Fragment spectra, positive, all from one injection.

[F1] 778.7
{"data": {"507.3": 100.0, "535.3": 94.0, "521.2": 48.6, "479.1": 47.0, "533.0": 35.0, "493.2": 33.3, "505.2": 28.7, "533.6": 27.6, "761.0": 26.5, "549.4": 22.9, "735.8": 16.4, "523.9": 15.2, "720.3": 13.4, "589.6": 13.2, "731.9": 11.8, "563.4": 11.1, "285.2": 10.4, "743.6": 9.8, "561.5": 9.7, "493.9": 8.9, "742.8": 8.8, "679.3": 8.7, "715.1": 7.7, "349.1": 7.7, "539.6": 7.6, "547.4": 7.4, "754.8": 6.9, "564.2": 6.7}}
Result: Best ion formula, uncertain: C48H92NO6+. It comes off at 54.9 min.

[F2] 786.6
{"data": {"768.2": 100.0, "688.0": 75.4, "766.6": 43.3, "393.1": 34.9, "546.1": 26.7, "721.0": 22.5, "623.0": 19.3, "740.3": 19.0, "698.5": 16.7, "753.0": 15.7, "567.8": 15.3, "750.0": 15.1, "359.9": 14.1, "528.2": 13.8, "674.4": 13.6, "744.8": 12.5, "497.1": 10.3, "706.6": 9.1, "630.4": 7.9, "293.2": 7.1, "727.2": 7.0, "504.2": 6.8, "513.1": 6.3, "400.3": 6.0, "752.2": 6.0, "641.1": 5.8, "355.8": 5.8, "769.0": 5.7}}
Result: Best ion formula, uncertain: C44H85NO8P+. It comes off at 51.3 min.

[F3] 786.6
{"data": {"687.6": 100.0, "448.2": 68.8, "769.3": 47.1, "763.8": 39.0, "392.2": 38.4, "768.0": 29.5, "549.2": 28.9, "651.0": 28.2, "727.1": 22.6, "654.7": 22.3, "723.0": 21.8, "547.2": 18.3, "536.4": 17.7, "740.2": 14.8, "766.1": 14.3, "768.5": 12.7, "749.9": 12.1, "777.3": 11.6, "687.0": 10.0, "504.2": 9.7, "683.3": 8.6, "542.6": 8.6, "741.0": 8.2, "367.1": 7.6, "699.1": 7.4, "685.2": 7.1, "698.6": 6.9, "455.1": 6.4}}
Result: Best ion formula, uncertain: C44H85NO8P+. It comes off at 47.7 min.

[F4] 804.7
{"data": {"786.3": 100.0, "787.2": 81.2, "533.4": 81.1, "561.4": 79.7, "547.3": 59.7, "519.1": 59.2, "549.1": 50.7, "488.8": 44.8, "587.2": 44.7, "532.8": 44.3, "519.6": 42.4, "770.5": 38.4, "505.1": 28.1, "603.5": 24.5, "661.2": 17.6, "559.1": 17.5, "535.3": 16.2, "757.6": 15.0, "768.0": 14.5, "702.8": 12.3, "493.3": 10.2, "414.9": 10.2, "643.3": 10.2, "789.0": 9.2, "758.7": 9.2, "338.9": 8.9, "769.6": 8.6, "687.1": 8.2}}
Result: Best ion formula, uncertain: C50H94NO6+. It comes off at 55.6 min.

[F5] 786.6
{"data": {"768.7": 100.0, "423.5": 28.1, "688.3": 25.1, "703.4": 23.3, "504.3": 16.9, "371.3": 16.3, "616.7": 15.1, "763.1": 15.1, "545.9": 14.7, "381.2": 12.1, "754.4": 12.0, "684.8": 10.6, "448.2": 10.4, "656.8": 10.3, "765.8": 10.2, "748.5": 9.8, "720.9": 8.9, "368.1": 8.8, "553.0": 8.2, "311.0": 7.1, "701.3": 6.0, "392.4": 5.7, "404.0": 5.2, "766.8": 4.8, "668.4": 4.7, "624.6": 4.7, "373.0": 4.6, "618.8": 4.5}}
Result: Best ion formula, uncertain: C44H85NO8P+. It comes off at 48.2 min.

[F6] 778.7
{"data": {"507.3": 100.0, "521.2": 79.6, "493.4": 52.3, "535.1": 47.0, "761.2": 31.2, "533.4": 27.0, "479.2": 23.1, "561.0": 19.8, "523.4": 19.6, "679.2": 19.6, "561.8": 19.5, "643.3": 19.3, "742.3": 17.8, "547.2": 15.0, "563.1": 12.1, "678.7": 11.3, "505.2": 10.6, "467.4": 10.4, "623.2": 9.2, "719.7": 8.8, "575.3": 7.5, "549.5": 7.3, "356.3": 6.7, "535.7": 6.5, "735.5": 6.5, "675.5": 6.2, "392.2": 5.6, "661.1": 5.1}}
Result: Best ion formula, uncertain: C48H92NO6+. It comes off at 55.2 min.

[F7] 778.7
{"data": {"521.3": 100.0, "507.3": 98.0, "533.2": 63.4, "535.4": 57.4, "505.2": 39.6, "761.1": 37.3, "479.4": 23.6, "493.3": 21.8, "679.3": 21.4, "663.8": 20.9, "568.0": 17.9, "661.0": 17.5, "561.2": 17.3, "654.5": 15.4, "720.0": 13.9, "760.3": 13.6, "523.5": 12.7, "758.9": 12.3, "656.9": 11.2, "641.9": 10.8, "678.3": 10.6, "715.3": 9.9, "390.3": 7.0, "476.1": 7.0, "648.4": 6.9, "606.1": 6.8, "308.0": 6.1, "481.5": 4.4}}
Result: Best ion formula, uncertain: C48H92NO6+. It comes off at 55.0 min.

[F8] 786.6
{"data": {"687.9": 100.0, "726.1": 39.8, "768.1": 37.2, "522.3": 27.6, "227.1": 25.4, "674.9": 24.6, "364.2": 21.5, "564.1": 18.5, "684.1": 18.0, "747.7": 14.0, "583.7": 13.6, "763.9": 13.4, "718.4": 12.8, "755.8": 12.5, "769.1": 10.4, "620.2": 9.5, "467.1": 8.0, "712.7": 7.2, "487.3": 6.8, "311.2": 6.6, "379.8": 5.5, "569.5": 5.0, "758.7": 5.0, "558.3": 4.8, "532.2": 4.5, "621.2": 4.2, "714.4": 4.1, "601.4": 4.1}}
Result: Best ion formula, uncertain: C44H85NO8P+. It comes off at 51.1 min.

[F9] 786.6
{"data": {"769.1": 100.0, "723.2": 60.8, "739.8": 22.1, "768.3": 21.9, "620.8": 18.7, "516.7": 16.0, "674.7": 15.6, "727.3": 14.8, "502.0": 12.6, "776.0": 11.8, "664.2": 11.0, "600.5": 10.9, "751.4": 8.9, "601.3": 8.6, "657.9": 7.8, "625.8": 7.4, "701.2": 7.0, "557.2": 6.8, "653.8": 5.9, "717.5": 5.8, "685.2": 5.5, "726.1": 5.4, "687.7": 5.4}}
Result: Best ion formula, uncertain: C44H85NO8P+. It comes off at 51.2 min.

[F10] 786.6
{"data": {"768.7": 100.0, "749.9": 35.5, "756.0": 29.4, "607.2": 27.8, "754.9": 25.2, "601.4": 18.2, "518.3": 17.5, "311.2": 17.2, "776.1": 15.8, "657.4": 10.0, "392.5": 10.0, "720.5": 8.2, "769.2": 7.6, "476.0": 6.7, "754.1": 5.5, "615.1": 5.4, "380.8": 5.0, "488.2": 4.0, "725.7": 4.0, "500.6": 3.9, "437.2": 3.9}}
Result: Best ion formula, uncertain: C44H85NO8P+. It comes off at 50.0 min.

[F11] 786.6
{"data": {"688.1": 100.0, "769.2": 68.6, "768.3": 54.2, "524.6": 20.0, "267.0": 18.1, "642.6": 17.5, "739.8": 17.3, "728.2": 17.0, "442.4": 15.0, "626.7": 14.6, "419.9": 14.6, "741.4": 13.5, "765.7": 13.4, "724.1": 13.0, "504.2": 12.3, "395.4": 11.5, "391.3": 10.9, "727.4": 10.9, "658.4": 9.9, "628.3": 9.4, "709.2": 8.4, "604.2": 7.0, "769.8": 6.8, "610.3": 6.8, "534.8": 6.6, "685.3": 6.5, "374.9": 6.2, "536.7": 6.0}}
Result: Best ion formula, uncertain: C44H85NO8P+. It comes off at 52.1 min.

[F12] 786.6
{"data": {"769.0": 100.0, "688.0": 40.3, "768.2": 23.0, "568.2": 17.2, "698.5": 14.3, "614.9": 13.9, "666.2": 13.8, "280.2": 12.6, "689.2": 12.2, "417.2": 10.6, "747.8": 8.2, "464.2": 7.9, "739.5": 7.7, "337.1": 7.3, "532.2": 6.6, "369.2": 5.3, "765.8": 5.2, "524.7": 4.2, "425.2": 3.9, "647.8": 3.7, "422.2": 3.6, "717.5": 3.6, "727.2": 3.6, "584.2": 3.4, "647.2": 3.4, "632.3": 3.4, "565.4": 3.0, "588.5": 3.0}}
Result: Best ion formula, uncertain: C44H85NO8P+. It comes off at 57.3 min.

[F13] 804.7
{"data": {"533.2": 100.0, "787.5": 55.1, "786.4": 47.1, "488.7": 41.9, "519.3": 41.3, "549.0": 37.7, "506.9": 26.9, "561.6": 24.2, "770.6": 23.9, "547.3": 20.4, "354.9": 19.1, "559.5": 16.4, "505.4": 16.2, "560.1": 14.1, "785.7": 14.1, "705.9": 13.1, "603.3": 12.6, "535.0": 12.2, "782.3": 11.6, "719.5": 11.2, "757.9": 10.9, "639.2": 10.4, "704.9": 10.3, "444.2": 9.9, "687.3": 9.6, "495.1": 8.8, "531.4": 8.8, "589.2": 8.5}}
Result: Best ion formula, uncertain: C50H94NO6+. It comes off at 55.8 min.

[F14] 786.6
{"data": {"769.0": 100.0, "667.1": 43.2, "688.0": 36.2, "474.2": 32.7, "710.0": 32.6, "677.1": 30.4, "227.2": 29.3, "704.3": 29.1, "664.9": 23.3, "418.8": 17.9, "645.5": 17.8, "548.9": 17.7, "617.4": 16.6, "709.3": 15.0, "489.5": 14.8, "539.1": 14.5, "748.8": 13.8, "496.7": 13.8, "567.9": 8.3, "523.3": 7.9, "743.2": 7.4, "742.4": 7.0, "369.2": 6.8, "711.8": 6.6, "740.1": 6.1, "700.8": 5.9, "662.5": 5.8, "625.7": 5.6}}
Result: Best ion formula, uncertain: C44H85NO8P+. It comes off at 50.9 min.

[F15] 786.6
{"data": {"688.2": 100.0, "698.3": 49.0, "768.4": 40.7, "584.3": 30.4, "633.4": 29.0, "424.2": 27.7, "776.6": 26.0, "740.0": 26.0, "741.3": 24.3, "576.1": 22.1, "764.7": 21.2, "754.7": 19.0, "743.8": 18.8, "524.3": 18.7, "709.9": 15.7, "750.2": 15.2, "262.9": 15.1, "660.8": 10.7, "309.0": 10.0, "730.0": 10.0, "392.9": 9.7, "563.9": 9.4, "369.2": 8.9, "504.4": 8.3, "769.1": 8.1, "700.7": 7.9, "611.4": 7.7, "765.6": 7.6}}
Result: Best ion formula, uncertain: C44H85NO8P+. It comes off at 57.1 min.

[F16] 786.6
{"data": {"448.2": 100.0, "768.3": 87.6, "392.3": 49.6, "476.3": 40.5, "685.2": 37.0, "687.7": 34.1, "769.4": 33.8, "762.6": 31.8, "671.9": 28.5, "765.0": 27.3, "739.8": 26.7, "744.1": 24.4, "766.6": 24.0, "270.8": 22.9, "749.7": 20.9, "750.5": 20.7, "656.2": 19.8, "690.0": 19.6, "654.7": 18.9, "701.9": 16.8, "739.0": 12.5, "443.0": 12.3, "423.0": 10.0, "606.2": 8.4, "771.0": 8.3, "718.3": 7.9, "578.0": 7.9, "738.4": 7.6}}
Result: Best ion formula, uncertain: C44H85NO8P+. It comes off at 47.9 min.

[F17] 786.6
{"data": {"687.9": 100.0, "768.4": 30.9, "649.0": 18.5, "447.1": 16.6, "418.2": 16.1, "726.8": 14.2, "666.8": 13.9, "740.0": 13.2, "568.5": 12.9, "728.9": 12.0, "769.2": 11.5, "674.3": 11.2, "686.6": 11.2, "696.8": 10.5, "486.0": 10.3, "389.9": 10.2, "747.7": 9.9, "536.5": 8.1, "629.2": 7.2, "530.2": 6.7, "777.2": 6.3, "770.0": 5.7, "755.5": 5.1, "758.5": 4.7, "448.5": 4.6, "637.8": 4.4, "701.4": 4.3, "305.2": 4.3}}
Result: Best ion formula, uncertain: C44H85NO8P+. It comes off at 51.4 min.

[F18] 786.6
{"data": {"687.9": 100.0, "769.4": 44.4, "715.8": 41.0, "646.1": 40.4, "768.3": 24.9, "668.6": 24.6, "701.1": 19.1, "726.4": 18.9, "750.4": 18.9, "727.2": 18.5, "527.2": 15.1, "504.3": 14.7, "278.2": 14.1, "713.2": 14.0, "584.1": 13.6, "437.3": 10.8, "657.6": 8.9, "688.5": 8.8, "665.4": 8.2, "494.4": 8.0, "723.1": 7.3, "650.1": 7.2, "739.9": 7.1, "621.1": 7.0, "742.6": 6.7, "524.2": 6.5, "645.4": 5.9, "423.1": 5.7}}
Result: Best ion formula, uncertain: C44H85NO8P+. It comes off at 49.5 min.

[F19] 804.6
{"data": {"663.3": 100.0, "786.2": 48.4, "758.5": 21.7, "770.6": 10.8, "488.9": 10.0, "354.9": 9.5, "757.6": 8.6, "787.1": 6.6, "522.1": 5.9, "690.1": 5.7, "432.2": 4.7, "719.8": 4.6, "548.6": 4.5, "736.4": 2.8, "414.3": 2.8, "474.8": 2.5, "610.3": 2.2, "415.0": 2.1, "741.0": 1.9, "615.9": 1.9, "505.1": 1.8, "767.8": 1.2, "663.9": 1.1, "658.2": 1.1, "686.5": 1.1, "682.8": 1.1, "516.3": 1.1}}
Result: Best ion formula, uncertain: C45H91NO8P+. It comes off at 49.0 min.

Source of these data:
Organism or sample type: Homo sapiens
Preparation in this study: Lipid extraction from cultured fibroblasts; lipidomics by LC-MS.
Sample: material: fibroblast cells; genotype: PEX11 knockdown; treatment: human cytomegalovirus infection
Data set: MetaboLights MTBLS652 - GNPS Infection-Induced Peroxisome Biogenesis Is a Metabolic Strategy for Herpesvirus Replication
